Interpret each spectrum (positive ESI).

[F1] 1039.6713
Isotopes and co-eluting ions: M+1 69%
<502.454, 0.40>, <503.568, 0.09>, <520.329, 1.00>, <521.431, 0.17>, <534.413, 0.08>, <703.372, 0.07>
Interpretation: Ion formula probably C52H101N2O14P2+. This ion alone may not settle the call. Much of the strong signal is not assigned to this ion. RT = 81.3 min CE 35.

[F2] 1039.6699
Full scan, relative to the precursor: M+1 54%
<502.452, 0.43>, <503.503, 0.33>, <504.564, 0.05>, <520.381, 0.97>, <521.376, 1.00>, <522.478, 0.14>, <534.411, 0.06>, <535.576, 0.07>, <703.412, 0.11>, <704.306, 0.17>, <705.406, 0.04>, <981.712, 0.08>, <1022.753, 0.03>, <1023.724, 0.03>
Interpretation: Ion formula probably C52H101N2O14P2+. This ion alone may not settle the call. Much of the strong signal is not assigned to this ion. RT = 81.4 min CE 35.

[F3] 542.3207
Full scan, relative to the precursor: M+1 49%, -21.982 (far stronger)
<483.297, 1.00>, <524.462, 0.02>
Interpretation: Ion formula probably C26H50NNaO7P+. This ion alone may not settle the call. Much of the strong signal is not assigned to this ion. RT = 81.4 min CE 35.

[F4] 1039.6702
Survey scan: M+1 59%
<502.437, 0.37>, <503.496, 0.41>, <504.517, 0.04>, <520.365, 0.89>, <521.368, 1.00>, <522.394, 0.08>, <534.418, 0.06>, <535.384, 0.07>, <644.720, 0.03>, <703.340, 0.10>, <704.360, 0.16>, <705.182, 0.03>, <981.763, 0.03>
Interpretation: Ion formula probably C52H101N2O14P2+. This ion alone may not settle the call. Much of the strong signal is not assigned to this ion. RT = 81.4 min CE 35.

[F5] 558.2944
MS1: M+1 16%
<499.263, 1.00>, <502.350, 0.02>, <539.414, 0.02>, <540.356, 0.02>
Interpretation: Ion formula probably C26H50KNO7P+. This ion alone may not settle the call. RT = 81.4 min CE 35.

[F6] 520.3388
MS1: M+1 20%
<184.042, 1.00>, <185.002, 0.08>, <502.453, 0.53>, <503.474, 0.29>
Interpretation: Ion formula probably C26H51NO7P+. This scan alone may not settle the call. RT = 81.7 min CE 35.

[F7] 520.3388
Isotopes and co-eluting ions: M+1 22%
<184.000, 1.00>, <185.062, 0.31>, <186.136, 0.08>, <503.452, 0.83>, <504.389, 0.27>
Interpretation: Ion formula probably C26H51NO7P+. This scan alone may not settle the call. RT = 81.8 min CE 35.

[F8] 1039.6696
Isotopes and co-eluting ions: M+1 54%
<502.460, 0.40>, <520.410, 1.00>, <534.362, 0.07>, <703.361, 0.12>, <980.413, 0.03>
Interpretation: Ion formula probably C52H101N2O14P2+. This ion alone may not settle the call. Much of the strong signal is not assigned to this ion. RT = 81.9 min CE 35.

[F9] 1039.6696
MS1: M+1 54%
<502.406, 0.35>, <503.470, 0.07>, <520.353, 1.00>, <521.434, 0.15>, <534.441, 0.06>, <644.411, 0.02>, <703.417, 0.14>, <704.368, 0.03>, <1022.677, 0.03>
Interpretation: Ion formula probably C52H101N2O14P2+. This ion alone may not settle the call. Much of the strong signal is not assigned to this ion. RT = 81.9 min CE 35.

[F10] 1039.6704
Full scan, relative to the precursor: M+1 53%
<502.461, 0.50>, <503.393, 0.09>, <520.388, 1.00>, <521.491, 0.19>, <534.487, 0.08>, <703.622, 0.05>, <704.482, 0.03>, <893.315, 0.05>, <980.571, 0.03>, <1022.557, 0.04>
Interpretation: Ion formula probably C52H101N2O14P2+. This ion alone may not settle the call. Much of the strong signal is not assigned to this ion. RT = 81.9 min CE 35.

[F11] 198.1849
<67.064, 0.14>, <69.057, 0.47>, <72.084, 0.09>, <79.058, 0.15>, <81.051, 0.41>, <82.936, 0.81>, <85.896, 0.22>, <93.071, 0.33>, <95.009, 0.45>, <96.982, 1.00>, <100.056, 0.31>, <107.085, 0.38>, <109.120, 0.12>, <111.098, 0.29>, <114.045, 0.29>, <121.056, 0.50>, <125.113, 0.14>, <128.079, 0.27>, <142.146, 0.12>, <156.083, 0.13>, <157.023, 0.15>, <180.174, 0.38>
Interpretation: Ion formula probably C12H24NO+. Much of the strong signal is not assigned to this ion. RT = 81.9 min CE 35.

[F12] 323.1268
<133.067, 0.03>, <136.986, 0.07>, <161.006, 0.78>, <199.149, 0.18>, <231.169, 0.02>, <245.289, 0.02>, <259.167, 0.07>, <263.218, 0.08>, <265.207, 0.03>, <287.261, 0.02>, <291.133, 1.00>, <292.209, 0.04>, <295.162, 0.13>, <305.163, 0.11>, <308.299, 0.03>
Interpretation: Ion formula probably C20H19O4+. This scan alone may not settle the call. Much of the strong signal is not assigned to this ion. RT = 82.1 min CE 35.

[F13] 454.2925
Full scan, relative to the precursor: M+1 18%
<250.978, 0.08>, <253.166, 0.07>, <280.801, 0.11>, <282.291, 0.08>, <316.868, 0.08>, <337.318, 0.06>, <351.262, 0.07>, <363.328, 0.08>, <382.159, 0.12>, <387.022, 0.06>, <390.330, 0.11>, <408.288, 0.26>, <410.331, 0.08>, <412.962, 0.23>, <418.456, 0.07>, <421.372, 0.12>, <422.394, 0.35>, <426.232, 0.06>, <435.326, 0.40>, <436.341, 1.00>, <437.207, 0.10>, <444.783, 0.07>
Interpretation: Ion formula probably C21H45NO7P+. This scan alone may not settle the call. Much of the strong signal is not assigned to this ion. RT = 82.2 min CE 35.

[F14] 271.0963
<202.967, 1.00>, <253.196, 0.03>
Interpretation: Ion formula probably C16H15O4+. This scan alone may not settle the call. Much of the strong signal is not assigned to this ion. The spectrum may be mixed. RT = 82.3 min CE 35.

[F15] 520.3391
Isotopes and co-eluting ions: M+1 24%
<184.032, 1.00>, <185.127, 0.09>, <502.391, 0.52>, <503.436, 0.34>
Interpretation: Ion formula probably C26H51NO7P+. This scan alone may not settle the call. RT = 82.3 min CE 35.

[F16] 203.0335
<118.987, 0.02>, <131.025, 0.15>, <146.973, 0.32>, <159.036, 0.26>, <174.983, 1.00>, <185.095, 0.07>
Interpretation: Ion formula probably C11H7O4+. This scan alone may not settle the call. Much of the strong signal is not assigned to this ion. RT = 82.3 min CE 35.

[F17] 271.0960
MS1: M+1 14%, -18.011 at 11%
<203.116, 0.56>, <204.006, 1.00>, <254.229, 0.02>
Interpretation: Ion formula probably C16H15O4+. This scan alone may not settle the call. Much of the strong signal is not assigned to this ion. RT = 82.4 min CE 35.

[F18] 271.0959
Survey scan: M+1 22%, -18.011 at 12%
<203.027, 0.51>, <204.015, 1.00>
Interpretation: Ion formula probably C16H15O4+. This scan alone may not settle the call. Much of the strong signal is not assigned to this ion. RT = 82.4 min CE 35.

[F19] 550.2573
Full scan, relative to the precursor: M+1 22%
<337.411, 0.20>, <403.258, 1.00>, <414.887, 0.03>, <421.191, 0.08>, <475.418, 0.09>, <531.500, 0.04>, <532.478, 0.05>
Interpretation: Formula candidates: C27H40N3O7S+ (score 0.15, explains 46%). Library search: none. RT = 82.5 min CE 35.

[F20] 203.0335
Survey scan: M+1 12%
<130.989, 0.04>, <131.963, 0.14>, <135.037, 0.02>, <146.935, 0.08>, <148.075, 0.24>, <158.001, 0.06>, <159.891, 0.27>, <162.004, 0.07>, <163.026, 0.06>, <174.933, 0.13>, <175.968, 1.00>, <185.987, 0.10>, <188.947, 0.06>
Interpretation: Reads as inorganic or metal-containing ion. RT = 82.5 min CE 35.

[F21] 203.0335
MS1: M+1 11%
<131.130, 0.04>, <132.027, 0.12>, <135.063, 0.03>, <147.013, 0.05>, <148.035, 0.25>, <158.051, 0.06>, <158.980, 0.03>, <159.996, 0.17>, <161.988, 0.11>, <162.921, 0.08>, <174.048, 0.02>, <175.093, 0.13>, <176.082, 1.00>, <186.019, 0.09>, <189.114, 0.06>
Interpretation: Ion formula probably C11H7O4+. This scan alone may not settle the call. Much of the strong signal is not assigned to this ion. RT = 82.6 min CE 35.

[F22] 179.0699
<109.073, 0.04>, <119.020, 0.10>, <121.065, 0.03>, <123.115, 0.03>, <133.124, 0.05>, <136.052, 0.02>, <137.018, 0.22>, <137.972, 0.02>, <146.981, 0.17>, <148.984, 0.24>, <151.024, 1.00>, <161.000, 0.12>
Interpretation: Ion formula probably C10H11O3+. This scan alone may not settle the call. Much of the strong signal is not assigned to this ion. RT = 82.7 min CE 35.

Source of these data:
Listed for the study as a whole: Petroselinum crispum, blank sample
Acquired on: LTQ-FT (Thermo Fisher Scientific)
Sample: organism: Petroselinum crispum; treatment: cultivation shelf grown; tissue: root
Data set: LC-MS analysis of parsley
